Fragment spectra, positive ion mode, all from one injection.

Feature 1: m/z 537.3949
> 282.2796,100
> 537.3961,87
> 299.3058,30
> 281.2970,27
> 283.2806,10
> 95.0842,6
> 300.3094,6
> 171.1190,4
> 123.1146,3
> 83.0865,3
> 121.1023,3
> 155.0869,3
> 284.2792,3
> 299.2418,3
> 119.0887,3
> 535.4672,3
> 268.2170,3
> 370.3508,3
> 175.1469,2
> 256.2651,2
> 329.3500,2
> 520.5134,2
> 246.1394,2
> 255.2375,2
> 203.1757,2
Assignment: Best ion formula, uncertain: C35H53O4+. This scan alone may not settle the call. Much of the strong signal is not assigned to this ion. Retention time: 9.4 min.

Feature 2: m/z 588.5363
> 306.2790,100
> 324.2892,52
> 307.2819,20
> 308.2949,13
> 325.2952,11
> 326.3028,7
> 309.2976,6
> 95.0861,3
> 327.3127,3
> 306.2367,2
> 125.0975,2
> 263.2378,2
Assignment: Fragment formulas: 324.2892 C20H38NO2+, 308.2949 C20H38NO+, 306.2790 C20H36NO+. Ion C38H70NO3+, likely [M+H]+ of C38H69NO3; structure open. Likely class: Fatty Acyls. Confidence 0.88. Retention time: 9.4 min.
Candidates for C38H69NO3 [M+H]+, with the chance of each: CCCCCC=CCC=CCCCCCCCC(=O)NCCOC(=O)CCCCCCCC=CCCCCCCCC (in silico): 19%; something else: 81%

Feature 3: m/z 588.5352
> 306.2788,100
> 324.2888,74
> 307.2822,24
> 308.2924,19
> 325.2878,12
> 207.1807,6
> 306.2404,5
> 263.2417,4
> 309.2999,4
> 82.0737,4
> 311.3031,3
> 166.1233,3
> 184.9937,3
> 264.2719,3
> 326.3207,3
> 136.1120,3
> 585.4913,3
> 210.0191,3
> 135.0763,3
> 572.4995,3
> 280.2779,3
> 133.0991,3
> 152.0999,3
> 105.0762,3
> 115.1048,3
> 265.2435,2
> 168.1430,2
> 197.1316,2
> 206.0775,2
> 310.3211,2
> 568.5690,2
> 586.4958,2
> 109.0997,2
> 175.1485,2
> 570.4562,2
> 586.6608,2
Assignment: A weak lead: Cer 36:1;O2, C36H71NO3, [M+Na]+. This ion alone may not settle the call. Confidence 0.54. Retention time: 9.4 min.

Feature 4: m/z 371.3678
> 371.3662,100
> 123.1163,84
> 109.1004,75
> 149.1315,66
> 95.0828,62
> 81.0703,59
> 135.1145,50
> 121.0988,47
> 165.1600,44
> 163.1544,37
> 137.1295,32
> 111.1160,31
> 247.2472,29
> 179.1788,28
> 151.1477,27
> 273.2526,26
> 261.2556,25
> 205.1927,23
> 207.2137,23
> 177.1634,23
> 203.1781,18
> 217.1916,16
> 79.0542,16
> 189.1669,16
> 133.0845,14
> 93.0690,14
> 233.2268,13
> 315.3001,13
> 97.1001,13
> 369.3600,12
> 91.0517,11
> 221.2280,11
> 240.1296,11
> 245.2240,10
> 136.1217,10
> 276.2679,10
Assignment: Best ion formula, uncertain: C27H47+. This scan alone may not settle the call. Retention time: 9.5 min.

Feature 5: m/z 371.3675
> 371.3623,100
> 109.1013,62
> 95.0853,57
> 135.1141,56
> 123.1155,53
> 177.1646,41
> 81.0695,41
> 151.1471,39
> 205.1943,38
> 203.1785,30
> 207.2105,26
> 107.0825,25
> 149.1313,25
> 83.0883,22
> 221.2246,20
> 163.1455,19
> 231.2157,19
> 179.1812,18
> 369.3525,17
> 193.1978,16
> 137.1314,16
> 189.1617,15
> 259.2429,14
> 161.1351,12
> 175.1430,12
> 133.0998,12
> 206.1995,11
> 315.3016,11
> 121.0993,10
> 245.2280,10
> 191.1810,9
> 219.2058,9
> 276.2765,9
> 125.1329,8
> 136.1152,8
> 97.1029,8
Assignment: Fragments with one fitting formula: 125.1329 C9H17+, 109.1013 C8H13+, 95.0853 C7H11+, 81.0695 C6H9+. Retention time: 9.5 min.

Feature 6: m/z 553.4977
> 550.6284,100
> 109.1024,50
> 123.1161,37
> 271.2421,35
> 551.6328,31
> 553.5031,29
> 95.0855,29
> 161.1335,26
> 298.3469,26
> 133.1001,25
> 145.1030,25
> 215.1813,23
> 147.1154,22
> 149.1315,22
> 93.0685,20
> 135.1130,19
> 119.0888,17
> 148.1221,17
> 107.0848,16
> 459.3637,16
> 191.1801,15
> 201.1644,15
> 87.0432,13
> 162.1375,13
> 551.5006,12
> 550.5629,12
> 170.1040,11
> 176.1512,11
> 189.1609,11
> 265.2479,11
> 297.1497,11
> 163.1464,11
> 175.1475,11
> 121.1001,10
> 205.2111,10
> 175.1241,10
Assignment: Fragment formulas: 271.2421 C20H31+, 123.1161 C9H15+, 95.0855 C7H11+. Best ion formula, uncertain: C38H65O2+. Retention time: 9.5 min.

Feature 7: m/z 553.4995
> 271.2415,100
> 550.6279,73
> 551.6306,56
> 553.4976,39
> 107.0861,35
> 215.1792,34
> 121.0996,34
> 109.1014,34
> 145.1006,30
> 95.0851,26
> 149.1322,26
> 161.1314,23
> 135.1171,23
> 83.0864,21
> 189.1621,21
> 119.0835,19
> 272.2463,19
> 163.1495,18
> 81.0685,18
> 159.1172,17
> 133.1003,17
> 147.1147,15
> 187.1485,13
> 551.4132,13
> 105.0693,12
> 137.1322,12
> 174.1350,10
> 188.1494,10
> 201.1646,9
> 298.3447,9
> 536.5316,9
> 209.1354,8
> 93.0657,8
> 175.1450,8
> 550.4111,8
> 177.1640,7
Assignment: Assigned ions: 271.2415 C20H31+, 215.1792 C16H23+, 145.1006 C11H13+, 109.1014 C8H13+, 107.0861 C8H11+, 95.0851 C7H11+. Best ion formula, uncertain: C38H65O2+. Confidence 0.52. Retention time: 9.5 min.

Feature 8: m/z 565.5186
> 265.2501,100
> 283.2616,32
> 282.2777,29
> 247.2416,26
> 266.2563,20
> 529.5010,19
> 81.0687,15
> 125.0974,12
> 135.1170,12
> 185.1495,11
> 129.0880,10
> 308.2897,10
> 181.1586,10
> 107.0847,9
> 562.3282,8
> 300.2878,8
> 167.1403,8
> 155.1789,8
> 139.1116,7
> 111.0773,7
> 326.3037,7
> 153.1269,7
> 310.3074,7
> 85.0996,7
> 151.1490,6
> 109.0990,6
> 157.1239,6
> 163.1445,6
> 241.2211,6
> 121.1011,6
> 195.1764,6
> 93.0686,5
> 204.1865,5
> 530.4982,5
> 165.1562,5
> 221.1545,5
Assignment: The ion is C36H69O4+. This scan alone may not settle the call. Retention time: 9.9 min.

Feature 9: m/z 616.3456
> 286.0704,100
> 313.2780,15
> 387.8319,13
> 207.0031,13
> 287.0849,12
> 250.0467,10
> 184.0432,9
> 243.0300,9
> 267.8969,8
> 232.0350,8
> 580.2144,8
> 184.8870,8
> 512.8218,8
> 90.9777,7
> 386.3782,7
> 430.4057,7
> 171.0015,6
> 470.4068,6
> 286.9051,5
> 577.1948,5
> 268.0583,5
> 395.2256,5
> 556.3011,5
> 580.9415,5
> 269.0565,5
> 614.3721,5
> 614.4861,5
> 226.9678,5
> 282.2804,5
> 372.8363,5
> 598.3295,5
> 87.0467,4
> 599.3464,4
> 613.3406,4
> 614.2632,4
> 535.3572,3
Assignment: Ion C27H55NO12P+, likely [M+H]+ of C27H54NO12P; structure open. This scan alone may not settle the call. Confidence 0.74. Retention time: 10.1 min.

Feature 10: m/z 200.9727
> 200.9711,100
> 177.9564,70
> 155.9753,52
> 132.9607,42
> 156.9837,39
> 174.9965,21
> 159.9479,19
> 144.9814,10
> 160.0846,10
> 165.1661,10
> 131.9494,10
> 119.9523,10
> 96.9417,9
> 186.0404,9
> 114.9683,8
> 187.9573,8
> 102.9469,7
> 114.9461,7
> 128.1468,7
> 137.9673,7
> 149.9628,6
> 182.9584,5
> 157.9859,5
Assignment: Likely inorganic or metal-containing ion. Confidence 0.80. Retention time: 10.1 min.

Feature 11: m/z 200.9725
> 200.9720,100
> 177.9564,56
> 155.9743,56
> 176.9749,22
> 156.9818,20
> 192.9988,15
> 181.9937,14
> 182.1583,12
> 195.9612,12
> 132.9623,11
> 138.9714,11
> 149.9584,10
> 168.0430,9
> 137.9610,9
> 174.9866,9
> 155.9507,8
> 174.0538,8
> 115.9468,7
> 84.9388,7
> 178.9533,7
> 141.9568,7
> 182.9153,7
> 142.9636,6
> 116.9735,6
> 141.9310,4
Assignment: Likely inorganic or metal-containing ion. Confidence 0.65. Retention time: 10.2 min.

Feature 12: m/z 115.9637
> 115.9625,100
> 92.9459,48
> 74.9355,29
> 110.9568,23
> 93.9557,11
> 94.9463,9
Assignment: Likely nickel adduct ion: NiC2H4NO+. Confidence 0.61. Retention time: 10.2 min.

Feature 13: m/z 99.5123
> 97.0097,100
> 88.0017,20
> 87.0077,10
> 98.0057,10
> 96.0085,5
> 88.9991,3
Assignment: Unassigned. Retention time: 10.2 min.

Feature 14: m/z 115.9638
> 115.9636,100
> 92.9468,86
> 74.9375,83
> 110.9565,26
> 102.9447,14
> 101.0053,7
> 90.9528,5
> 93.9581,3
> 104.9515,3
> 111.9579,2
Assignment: Likely inorganic or metal-containing ion. Confidence 0.80. Retention time: 10.2 min.

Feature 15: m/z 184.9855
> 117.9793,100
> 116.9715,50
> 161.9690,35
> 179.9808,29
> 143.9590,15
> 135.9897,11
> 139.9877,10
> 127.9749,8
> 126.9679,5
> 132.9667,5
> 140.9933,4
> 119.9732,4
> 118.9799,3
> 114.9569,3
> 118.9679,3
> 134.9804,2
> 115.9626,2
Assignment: Likely inorganic or metal-containing ion. Confidence 0.80. Retention time: 10.2 min.

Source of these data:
Source: Homo sapiens
MS platform: maXis
Study design: Fecal swab extracts from American Gut participants were profiled by untargeted LC-MS/MS. The design compares people who eat more than 30 types of plants per week with those who eat fewer than 10.
Sample: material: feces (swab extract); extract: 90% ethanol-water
Study: AMG Veg 500 09222016
MassIVE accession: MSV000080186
